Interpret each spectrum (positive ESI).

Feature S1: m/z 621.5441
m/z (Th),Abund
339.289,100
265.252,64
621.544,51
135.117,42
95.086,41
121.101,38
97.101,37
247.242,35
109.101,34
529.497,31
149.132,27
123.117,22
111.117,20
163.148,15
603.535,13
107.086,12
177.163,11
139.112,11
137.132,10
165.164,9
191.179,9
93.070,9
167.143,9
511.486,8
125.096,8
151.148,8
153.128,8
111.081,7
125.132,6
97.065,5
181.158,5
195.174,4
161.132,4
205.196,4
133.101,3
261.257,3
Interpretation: Best ion formula, uncertain: C39H73O5+. Observed at 60.2 min.

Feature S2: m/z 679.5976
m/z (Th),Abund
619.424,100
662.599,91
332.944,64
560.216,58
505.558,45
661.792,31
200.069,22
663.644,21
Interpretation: Reads as inorganic or metal-containing ion. Observed at 60.3 min.

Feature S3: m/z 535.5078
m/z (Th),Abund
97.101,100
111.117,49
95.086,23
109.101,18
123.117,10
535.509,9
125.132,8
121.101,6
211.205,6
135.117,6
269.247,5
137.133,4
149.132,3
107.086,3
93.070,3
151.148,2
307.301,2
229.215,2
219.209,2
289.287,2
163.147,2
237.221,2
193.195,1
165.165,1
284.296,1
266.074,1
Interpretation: Best ion formula, uncertain: C35H67O3+. Observed at 60.2 min.

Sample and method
Organism: Homo sapiens
Instrument: LTQ Orbitrap Velos
Run details: strain: Calu-3; extract: MPLEx chloroform/methanol, organic phase (lipids); method: lipidomics LC-MS/MS, positive mode, C18 column, LTQ Orbitrap Velos; time: 36 h; treatment: mock infection; material: cultured lung cells, lipid extract
Dataset: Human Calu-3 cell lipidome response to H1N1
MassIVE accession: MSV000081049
